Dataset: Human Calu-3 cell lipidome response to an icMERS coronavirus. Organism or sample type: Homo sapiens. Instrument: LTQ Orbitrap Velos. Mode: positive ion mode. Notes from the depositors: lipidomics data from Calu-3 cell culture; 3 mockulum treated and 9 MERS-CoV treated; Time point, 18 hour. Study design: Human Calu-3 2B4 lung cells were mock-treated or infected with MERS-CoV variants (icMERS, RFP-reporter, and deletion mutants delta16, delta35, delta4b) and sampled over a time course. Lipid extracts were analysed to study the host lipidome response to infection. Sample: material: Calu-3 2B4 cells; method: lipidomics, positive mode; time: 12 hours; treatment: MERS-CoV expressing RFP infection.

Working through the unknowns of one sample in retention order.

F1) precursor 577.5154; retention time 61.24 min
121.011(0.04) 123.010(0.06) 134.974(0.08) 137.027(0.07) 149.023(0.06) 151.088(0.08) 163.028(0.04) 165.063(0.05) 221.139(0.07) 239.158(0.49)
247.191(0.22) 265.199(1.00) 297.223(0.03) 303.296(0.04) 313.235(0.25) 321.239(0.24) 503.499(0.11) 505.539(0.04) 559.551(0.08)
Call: Tentative composition C37H69O4+. A better scan would help confirm this.

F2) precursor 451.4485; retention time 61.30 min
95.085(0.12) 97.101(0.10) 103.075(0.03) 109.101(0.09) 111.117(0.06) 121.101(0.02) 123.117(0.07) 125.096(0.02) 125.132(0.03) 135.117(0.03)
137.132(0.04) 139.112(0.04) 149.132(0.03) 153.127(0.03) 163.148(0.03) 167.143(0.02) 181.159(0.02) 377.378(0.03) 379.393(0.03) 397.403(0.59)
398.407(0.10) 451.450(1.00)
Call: Ranked ion formulas (unconfirmed): C30H59O2+ 0.88. If C30H59O2+: peaks explained: 397.403 C26H53O2+, 379.393 C26H51O+, 377.378 C26H49O+, 163.148 C12H19+, 153.127 C10H17O+, 149.132 C11H17+, 139.112 C9H15O+, 137.132 C10H17+, 135.117 C10H15+, 125.132 C9H17+, 125.096 C8H13O+, 123.117 C9H15+, 111.117 C8H15+, 109.101 C8H13+, 103.075 C5H11O2+, 97.101 C7H13+, 95.085 C7H11+.

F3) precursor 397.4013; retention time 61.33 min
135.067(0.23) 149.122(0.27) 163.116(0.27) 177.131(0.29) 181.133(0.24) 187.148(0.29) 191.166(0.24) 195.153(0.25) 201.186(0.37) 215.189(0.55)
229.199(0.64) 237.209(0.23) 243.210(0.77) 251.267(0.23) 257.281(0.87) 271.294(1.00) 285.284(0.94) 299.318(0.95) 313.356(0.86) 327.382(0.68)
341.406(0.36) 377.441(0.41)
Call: Tentative composition C26H53O2+. A better scan would help confirm this. Much of the strong signal is not assigned to this ion.

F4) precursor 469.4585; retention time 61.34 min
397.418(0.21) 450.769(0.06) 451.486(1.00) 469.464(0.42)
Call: Tentative composition C30H61O3+. A better scan would help confirm this. Much of the strong signal is not assigned to this ion.

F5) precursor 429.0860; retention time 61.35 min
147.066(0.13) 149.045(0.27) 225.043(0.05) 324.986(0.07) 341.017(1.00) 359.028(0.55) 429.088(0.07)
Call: Reads as siloxane background ion. Confidence 0.95.

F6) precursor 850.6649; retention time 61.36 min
125.000(0.04) [C2H6O4P+] 184.073(1.00) [C5H15NO4P+] 185.077(0.04) 850.672(0.27) [C50H93NO7P+ (precursor)]
Call: Likely formula C50H92NO7P ([M+H]+, ion C50H93NO7P+). Confidence 0.79.

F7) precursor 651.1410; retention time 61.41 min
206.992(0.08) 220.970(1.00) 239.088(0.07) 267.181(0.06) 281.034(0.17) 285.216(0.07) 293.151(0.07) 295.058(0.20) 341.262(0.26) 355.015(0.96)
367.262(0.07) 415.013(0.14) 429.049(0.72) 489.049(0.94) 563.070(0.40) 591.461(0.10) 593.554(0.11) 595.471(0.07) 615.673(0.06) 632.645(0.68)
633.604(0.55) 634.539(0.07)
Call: Reads as siloxane background ion. A better scan would help confirm this. Confidence 0.93.

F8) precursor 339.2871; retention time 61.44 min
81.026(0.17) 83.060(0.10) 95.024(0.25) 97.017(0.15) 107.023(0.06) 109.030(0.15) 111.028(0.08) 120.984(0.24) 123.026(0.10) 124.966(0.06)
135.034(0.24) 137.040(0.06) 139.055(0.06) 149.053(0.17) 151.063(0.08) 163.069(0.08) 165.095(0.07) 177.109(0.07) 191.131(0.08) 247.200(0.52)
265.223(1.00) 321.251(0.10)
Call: Tentative composition C21H39O3+. A better scan would help confirm this. Much of the strong signal is not assigned to this ion.

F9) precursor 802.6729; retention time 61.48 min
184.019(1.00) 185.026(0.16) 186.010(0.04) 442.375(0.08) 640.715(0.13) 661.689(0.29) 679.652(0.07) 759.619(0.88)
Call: Composition C46H92NO9+; not identified further. A better scan would help confirm this.

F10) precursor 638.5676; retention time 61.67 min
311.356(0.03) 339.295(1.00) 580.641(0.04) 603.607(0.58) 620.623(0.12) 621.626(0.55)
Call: Tentative composition C39H76NO5+. Much of the strong signal is not assigned to this ion.

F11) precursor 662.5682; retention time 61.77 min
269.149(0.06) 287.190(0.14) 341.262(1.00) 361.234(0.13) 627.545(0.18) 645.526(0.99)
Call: Tentative composition C41H76NO5+. A better scan would help confirm this. Much of the strong signal is not assigned to this ion.

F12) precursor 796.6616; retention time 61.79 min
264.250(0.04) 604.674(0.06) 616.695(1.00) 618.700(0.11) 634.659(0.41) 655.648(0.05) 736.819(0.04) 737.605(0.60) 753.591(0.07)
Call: Composition C47H90NO8+; not identified further. A better scan would help confirm this. Much of the strong signal is not assigned to this ion.

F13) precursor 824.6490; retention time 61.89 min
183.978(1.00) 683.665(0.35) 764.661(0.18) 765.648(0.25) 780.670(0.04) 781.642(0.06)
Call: Tentative composition C48H91NO7P+. A better scan would help confirm this.

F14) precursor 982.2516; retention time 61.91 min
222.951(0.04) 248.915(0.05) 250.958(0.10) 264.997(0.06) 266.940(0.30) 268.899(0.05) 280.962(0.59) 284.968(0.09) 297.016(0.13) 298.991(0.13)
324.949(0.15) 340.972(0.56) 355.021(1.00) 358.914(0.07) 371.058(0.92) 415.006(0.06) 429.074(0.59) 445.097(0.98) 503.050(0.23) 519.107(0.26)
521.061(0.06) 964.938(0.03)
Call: Reads as siloxane background ion. A better scan would help confirm this. Confidence 0.93.

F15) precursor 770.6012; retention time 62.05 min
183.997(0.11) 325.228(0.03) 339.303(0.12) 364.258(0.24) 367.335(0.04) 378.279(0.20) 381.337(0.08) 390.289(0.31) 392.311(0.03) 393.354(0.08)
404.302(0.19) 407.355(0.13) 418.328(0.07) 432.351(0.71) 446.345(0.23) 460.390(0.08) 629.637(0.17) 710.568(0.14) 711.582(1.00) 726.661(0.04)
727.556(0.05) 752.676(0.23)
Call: Tentative composition C44H85NO7P+.
